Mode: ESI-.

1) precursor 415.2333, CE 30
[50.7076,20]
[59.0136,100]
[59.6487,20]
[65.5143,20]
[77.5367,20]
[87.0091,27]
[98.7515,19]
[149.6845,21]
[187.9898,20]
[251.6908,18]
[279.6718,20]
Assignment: Ion formula probably C21H35O8-. Much of the strong signal is not assigned to this ion. The spectrum may be mixed. tR 1.6 min.

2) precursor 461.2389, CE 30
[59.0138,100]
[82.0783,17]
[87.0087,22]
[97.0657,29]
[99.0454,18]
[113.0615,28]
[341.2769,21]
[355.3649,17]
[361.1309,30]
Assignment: Ion formula probably C22H37O10-. The spectrum may be mixed. tR 1.6 min.
Fragment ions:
59.0138 C2H3O2-
87.0087 C3H3O3-
97.0657 C6H9O-
99.0454 C5H7O2-
113.0615 C6H9O2-

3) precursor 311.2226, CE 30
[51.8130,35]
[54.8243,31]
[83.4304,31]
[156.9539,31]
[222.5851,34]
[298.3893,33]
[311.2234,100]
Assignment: Ion formula probably C18H31O4-. This scan alone may not settle the call. Much of the strong signal is not assigned to this ion. The spectrum may be mixed. tR 1.6 min.

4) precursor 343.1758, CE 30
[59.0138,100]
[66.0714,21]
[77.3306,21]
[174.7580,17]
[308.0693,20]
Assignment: Ion formula C17H27O7-; adduct and structure open. The spectrum may be mixed. tR 1.6 min.
Fragment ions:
59.0138 C2H3O2-

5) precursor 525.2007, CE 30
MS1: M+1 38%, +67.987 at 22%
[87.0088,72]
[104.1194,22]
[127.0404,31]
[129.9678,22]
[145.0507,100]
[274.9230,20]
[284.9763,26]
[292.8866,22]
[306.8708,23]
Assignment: No confident match or formula. tR 1.6 min.

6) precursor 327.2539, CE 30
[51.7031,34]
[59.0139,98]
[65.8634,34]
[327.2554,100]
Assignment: Ion formula C19H35O4-; adduct and structure open. This scan alone may not settle the call. The spectrum may be mixed. tR 1.6 min.
Fragment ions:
59.0139 C2H3O2-
327.2554 C19H35O4- (precursor)

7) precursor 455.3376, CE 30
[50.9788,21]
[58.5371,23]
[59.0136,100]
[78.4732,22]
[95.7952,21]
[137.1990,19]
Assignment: Ion formula probably C26H47O6-. This scan alone may not settle the call. Much of the strong signal is not assigned to this ion. The spectrum may be mixed. tR 1.6 min.

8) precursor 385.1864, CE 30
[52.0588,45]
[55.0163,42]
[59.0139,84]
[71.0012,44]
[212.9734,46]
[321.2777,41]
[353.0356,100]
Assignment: Ion formula probably C19H29O8-. This scan alone may not settle the call. Much of the strong signal is not assigned to this ion. The spectrum may be mixed. tR 1.6 min.

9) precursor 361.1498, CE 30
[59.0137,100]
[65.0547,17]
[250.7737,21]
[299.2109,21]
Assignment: Ion formula probably C16H25O9-. The spectrum may be mixed. tR 1.6 min.
Fragment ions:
59.0137 C2H3O2-

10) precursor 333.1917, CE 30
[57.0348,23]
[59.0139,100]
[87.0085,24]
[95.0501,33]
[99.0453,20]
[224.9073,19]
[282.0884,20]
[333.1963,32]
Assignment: Ion formula probably C16H29O7-. The spectrum may be mixed. tR 1.6 min.
Fragment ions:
57.0348 C3H5O-
59.0139 C2H3O2-
87.0085 C3H3O3-
95.0501 C6H7O-
99.0453 C5H7O2-

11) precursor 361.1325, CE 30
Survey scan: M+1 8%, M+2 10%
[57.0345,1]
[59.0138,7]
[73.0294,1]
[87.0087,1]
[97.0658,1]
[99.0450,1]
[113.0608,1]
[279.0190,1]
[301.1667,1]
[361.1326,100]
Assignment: Formula candidates: C16H25O7S- 0.52; C17H21N4O3S- 0.14; C18H22N2O4P- 0.11. The first would be C16H26O7S as [M-H]-. Under C16H25O7S-: main product ions: 113.0608 C6H9O2-, 99.0450 C5H7O2-, 97.0658 C6H9O-, 87.0087 C3H3O3-, 73.0294 C3H5O2-, 59.0138 C2H3O2-, 57.0345 C3H5O-. tR 1.6 min.

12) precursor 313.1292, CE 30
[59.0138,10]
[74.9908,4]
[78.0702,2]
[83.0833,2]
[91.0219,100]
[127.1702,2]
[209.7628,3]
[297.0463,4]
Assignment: Ion formula probably C15H21O7-. This ion alone may not settle the call. Much of the strong signal is not assigned to this ion. The spectrum may be mixed. tR 1.6 min.

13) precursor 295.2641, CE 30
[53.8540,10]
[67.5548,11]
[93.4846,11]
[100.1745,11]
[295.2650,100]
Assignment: Ion formula probably C19H35O2-. This scan alone may not settle the call. The spectrum may be mixed. tR 1.6 min.

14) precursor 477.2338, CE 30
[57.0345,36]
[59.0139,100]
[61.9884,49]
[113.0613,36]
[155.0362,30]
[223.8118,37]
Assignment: Ion formula probably C22H37O11-. This scan alone may not settle the call. The spectrum may be mixed. tR 1.6 min.
Fragment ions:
57.0345 C3H5O-
59.0139 C2H3O2-
113.0613 C6H9O2-

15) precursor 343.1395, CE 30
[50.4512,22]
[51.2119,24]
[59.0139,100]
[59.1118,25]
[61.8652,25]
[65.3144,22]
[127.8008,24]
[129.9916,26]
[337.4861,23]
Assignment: Ion formula C16H23O8-; adduct and structure open. This scan alone may not settle the call. Much of the strong signal is not assigned to this ion. The spectrum may be mixed. tR 1.6 min.

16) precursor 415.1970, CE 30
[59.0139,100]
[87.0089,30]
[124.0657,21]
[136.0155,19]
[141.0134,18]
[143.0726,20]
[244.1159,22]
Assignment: Ion formula probably C20H31O9-. This scan alone may not settle the call. The spectrum may be mixed. tR 1.6 min.
Fragment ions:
59.0139 C2H3O2-
87.0089 C3H3O3-

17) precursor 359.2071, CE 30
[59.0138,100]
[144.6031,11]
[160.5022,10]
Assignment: Ion formula C18H31O7-; adduct and structure open. This scan alone may not settle the call. The spectrum may be mixed. tR 1.6 min.
Fragment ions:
59.0138 C2H3O2-

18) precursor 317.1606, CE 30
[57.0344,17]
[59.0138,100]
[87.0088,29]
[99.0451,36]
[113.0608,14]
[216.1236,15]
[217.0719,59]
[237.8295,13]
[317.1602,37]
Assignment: Ion formula probably C15H25O7-. The spectrum may be mixed. tR 1.6 min.
Fragment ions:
57.0344 C3H5O-
59.0138 C2H3O2-
87.0088 C3H3O3-
99.0451 C5H7O2-
113.0608 C6H9O2-
217.0719 C9H13O6-
317.1602 C15H25O7- (precursor)

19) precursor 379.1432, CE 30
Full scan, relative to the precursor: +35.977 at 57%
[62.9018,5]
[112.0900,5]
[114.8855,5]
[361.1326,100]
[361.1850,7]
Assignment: Neutral losses: H2O to 361.1326. tR 1.6 min.

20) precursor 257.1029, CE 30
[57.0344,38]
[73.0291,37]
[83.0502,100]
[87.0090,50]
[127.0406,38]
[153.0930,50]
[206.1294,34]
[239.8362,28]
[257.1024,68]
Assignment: Ion formula probably C12H17O6-. The spectrum may be mixed. tR 1.6 min.
Possible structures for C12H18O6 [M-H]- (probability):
tensyuic acid B, C=C(C(=O)O)C(CCCCCC(=O)OC)C(=O)O, p=0.10
something else, p=0.90
Fragment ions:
57.0344 C3H5O-
73.0291 C3H5O2-
83.0502 C5H7O-
87.0090 C3H3O3-
127.0406 C6H7O3-
153.0930 C9H13O2-
257.1024 C12H17O6- (precursor)

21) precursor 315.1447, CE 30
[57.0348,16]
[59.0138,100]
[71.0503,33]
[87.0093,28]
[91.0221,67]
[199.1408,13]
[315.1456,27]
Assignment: Ion formula probably C15H23O7-. This scan alone may not settle the call. The spectrum may be mixed. tR 1.6 min.
Fragment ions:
57.0348 C3H5O-
59.0138 C2H3O2-
71.0503 C4H7O-
87.0093 C3H3O3-
315.1456 C15H23O7- (precursor)

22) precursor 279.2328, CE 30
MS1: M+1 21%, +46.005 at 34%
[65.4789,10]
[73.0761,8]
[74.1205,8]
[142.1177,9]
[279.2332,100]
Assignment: Ion formula probably C18H31O2-. This ion alone may not settle the call. tR 1.6 min.

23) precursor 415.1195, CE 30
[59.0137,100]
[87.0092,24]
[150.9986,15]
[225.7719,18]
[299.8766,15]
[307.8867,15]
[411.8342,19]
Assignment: No confident match or formula. The spectrum may be mixed. tR 1.6 min.

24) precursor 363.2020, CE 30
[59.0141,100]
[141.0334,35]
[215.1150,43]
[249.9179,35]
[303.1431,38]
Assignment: Ion formula C17H31O8-; adduct and structure open. This scan alone may not settle the call. The spectrum may be mixed. tR 1.6 min.

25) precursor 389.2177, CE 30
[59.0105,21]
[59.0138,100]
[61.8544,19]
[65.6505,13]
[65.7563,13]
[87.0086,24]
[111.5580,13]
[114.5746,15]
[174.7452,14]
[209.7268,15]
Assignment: Ion formula C19H33O8-; adduct and structure open. The spectrum may be mixed. tR 1.6 min.
Fragment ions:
59.0138 C2H3O2-
87.0086 C3H3O3-

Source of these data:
Species: Caenorhabditis elegans
Instrument: Thermo Orbitrap ID-X Tribrid
Medium: NGM plates with OP50, 51 mM NaCl
Time: day 1 adult
Material: whole worms (day 1 adults)
Method: negative mode lipidomics, C18
Genotype: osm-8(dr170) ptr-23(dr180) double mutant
Run details: sample source: C.Elegans tissue
Project: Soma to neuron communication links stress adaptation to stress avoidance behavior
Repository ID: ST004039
